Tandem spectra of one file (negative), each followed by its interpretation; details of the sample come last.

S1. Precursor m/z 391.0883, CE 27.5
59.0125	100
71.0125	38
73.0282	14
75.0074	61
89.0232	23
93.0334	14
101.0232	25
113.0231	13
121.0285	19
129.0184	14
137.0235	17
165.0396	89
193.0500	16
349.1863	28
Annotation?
Ion formula C15H19O12-; adduct and structure open.

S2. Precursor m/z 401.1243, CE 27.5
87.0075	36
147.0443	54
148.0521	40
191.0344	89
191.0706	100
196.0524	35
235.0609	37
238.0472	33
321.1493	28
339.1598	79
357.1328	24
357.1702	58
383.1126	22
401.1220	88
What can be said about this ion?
Likely formula C21H22O8 ([M-H]-, ion C21H21O8-). Confidence 0.76.
Peak assignments: 147.0443 C9H7O2- | 148.0521 C9H8O2-• | 191.0344 C10H7O4- | 191.0706 C11H11O3- | 196.0524 C13H8O2-• | 235.0609 C12H11O5- | 238.0472 C11H10O6-• | 383.1126 C21H19O7- (H2O lost) | 401.1220 precursor

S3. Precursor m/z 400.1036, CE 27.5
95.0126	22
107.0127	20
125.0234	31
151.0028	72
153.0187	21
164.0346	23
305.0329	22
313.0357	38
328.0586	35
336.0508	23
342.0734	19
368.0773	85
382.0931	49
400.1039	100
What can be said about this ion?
Ion formula probably C20H18NO8-. Confidence 0.83.
Peak assignments: 125.0234 C6H5O3- | 153.0187 C7H5O4- | 164.0346 C8H6NO3- | 313.0357 C16H9O7- (C4H9NO lost) | 328.0586 C17H12O7-• | 336.0508 C18H10NO6- (C2H8O2 lost) | 342.0734 C18H14O7-• | 368.0773 C19H14NO7- (CH4O lost) | 382.0931 C20H16NO7- (H2O lost) | 400.1039 precursor

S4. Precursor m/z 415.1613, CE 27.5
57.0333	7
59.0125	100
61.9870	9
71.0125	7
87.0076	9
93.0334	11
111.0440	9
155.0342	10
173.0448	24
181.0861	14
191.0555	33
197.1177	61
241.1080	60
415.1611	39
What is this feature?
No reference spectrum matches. Tentative formulas, best first: C20H23N4O6- (91% of fragment height).

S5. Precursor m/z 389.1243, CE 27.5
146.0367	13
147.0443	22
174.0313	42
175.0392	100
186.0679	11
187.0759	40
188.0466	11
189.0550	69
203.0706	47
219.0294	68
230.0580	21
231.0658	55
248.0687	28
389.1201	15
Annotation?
Ion formula probably C20H21O8-. Confidence 0.82.
Peak assignments: 146.0367 C9H6O2-• | 147.0443 C9H7O2- | 174.0313 C10H6O3-• | 175.0392 C10H7O3- | 186.0679 C12H10O2-• | 187.0759 C12H11O2- | 189.0550 C11H9O3- | 203.0706 C12H11O3- | 219.0294 C11H7O5- | 230.0580 C13H10O4-• | 231.0658 C13H11O4- | 248.0687 C13H12O5-• | 389.1201 precursor

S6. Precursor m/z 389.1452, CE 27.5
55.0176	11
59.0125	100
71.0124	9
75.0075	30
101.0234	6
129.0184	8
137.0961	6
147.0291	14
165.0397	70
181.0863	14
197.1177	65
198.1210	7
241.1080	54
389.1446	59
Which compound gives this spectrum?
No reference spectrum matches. Tentative formulas, best first: C18H21N4O6- (91% of fragment height).

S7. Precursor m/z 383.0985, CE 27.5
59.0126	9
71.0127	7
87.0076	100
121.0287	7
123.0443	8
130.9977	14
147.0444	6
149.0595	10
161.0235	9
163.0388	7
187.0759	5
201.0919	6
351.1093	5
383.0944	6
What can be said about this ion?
Ion formula probably C17H19O10-.

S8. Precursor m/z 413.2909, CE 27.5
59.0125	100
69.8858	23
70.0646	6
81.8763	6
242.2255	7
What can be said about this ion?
Likely formula C23H42O6 ([M-H]-, ion C23H41O6-).

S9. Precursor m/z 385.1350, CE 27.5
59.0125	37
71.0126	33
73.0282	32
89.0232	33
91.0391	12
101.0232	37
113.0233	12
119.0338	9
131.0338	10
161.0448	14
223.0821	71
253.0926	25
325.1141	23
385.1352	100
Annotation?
Ion formula C14H25O12-; adduct and structure open.

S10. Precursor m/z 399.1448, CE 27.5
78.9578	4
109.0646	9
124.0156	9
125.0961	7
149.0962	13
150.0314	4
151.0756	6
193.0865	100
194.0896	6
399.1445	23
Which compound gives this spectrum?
Likely formula C22H24O7 ([M-H]-, ion C22H23O7-). Confidence 0.83.
Peak assignments: 149.0962 C10H13O- | 151.0756 C9H11O2- | 193.0865 C11H13O3- | 399.1445 precursor

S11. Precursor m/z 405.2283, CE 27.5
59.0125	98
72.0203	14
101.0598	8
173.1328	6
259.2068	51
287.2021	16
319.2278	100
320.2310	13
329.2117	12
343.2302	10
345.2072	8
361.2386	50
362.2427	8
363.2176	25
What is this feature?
Likely formula C23H34O6 ([M-H]-, ion C23H33O6-). Likely class: Prenol lipids. Confidence 0.79.
Peak assignments: 101.0598 C5H9O2- | 173.1328 C13H17- | 259.2068 C18H27O- | 287.2021 C19H27O2- | 319.2278 C20H31O3- (C3H2O3 lost) | 329.2117 C21H29O3- (C2H4O3 lost) | 345.2072 C21H29O4- (C2H4O2 lost) | 361.2386 C22H33O4- (CO2 lost) | 363.2176 C21H31O5- (C2H2O lost)

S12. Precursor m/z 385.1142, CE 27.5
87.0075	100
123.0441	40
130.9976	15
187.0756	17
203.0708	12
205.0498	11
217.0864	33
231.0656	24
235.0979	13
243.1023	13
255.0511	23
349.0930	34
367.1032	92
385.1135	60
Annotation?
Ion formula probably C17H21O10-. Confidence 0.57.
Peak assignments: 123.0441 C7H7O2- | 130.9976 C4H3O5- | 187.0756 C12H11O2- | 203.0708 C12H11O3- | 205.0498 C11H9O4- | 217.0864 C13H13O3- | 231.0656 C13H11O4- | 235.0979 C13H15O4- | 243.1023 C15H15O3- | 255.0511 C11H11O7- | 349.0930 C17H17O8- (2 H2O lost) | 367.1032 C17H19O9- (H2O lost) | 385.1135 precursor

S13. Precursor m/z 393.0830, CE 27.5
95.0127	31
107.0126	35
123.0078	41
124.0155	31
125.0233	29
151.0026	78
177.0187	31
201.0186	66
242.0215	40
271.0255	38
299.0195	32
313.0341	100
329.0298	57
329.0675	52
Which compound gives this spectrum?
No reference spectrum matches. No formula scored well. Precursor loses CH2O2 + H2O to 329.0675.

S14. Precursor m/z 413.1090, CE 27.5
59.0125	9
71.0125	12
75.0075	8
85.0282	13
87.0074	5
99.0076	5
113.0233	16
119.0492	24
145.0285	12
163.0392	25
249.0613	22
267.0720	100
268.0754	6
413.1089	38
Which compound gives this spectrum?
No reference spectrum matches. Tentative formulas, best first: C20H18FN4O3S- (97% of fragment height). The first would be C20H19FN4O3S as [M-H]-. If C20H18FN4O3S-: fragment formulas: 267.0720 C11H12FN4OS-, 249.0613 C11H10FN4S-, 163.0392 C9H7O3-, 145.0285 C9H5O2-.

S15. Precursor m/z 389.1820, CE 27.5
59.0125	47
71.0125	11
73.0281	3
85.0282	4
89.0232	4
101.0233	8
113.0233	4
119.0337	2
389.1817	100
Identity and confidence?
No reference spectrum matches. Tentative formulas, best first: C19H25N4O5- (94% of fragment height).

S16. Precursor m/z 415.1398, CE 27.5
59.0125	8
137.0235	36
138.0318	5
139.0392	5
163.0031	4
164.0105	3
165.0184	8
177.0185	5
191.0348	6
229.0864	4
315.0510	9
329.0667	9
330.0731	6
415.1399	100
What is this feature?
Ion formula probably C22H23O8-. Confidence 0.86.
Peak assignments: 137.0235 C7H5O3- | 138.0318 C7H6O3-• | 139.0392 C7H7O3- | 165.0184 C8H5O4- | 177.0185 C9H5O4- | 191.0348 C10H7O4- | 229.0864 C14H13O3- | 315.0510 C16H11O7- | 329.0667 C17H13O7- (C5H10O lost) | 415.1399 precursor

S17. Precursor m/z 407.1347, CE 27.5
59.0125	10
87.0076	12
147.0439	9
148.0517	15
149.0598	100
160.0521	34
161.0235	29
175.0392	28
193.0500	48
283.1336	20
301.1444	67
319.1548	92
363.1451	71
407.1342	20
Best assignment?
Ion formula probably C20H23O9-. Confidence 0.82.
Peak assignments: 149.0598 C9H9O2- | 160.0521 C10H8O2-• | 161.0235 C9H5O3- | 175.0392 C10H7O3- | 193.0500 C10H9O4- | 283.1336 C18H19O3- | 301.1444 C18H21O4- | 319.1548 C18H23O5- (C2O4 lost) | 363.1451 C19H23O7- (CO2 lost) | 407.1342 precursor

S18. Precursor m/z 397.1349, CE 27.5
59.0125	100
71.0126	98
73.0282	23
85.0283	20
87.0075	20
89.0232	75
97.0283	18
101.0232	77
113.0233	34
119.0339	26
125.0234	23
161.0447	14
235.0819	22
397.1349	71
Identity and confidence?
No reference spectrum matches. Tentative formulas, best first: C16H21N4O8- (97% of fragment height). Precursor loses C6H10O5 to 235.0819.

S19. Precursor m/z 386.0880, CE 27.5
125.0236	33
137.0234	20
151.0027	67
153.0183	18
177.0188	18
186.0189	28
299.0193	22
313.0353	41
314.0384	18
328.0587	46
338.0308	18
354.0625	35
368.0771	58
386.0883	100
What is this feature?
Ion formula probably C19H16NO8-. Confidence 0.86.
Possible structures for C19H17NO8 [M-H]- (probability): COC(=O)C1=C(N)Oc2c(oc(CO)cc2=O)C1c1ccc(C(=O)OC)cc1 9% | COC(=O)c1cc(NC(=O)C2COc3c(O)cccc3O2)cc(C(=O)OC)c1 (in silico) 5% | COC(=O)c1cc(NC(=O)C2COc3cc(O)ccc3O2)cc(C(=O)OC)c1 (in silico) 3% | not listed 83%
Peak assignments: 125.0236 C6H5O3- | 137.0234 C7H5O3- | 153.0183 C7H5O4- | 177.0188 C9H5O4- | 313.0353 C16H9O7- (C3H7NO lost) | 328.0587 C17H12O7-• | 354.0625 C18H12NO7- (CH4O lost) | 368.0771 C19H14NO7- (H2O lost) | 386.0883 precursor

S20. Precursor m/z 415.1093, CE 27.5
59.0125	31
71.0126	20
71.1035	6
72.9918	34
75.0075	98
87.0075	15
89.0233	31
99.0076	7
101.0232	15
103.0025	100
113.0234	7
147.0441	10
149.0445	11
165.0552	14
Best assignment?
Likely formula C14H24O14 ([M-H]-, ion C14H23O14-).

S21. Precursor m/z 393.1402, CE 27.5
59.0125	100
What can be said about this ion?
Ion formula probably C16H25O11-.

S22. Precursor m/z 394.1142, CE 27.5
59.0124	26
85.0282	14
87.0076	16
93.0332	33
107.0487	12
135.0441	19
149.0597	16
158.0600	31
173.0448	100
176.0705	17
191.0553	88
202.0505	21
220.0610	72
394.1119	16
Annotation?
Ion formula probably C18H20NO9-. Confidence 0.82.
Peak assignments: 135.0441 C8H7O2- | 173.0448 C7H9O5- | 191.0553 C7H11O6- | 202.0505 C11H8NO3- | 220.0610 C11H10NO4- | 394.1119 precursor

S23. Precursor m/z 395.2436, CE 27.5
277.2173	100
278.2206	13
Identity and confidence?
Ion formula probably C22H35O6-. Confidence 0.78.
Peak assignments: 277.2173 C18H29O2-

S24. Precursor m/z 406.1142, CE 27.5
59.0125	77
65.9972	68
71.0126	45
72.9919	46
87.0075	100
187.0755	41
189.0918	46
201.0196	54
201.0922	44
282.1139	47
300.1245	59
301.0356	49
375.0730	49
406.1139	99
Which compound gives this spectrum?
Ion formula probably C19H20NO9-. Confidence 0.77.
Peak assignments: 187.0755 C12H11O2- | 189.0918 C12H13O2- | 201.0922 C13H13O2- | 282.1139 C17H16NO3- | 300.1245 C17H18NO4- | 301.0356 C15H9O7- | 375.0730 C18H15O9- (CH5N lost) | 406.1139 precursor

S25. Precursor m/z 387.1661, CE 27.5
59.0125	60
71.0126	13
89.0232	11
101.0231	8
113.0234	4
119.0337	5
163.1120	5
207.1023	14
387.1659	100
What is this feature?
Ion formula probably C18H27O9-. This spectrum alone may not be enough to confirm it.

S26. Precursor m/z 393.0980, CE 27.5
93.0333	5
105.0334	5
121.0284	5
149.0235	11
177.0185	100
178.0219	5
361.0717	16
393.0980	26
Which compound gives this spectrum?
Ion formula probably C22H17O7-. Confidence 0.62.
Peak assignments: 149.0235 C8H5O3- | 177.0185 C9H5O4- | 361.0717 C21H13O6- (CH4O lost) | 393.0980 precursor

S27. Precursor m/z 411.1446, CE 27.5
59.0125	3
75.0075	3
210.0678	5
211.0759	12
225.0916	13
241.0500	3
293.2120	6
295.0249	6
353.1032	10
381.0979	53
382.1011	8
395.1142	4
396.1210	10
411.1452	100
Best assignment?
Likely formula C23H24O7 ([M-H]-, ion C23H23O7-). Confidence 0.80.
Possible structures for C23H24O7 [M-H]- (probability): Viscosol, COc1ccc(-c2oc3cc(O)c(OC)c(O)c3c(=O)c2OC)cc1CC=C(C)C 19% | C=CC(C)(C)c1cc(O)c(O)c2c(=O)c(OC)c(-c3ccc(OC)c(OC)c3)oc12 14% | COc1cc2oc3cc(OC)c(OC)c(CC=O)c3c(=O)c2c2c1CCC(C)(C)O2 4% | not listed 63%
Peak assignments: 210.0678 C14H10O2-• | 211.0759 C14H11O2- | 225.0916 C15H13O2- | 241.0500 C14H9O4- | 353.1032 C20H17O6- (C3H6O lost) | 381.0979 C21H17O7- (C2H6 lost) | 395.1142 C22H19O7- (CH4 lost) | 396.1210 C22H20O7-• | 411.1452 precursor

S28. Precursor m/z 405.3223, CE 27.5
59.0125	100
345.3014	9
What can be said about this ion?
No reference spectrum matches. Tentative formulas, best first: C23H41N4O2- (83% of fragment height).

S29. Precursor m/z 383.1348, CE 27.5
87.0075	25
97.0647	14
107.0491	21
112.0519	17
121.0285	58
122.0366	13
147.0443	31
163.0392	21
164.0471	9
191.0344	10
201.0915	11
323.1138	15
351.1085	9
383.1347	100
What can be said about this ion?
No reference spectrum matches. No formula scored well. Precursor loses CH4O to 351.1085, C2H4O2 to 323.1138. By mass alone: 112.0519 C4H6N3O-.
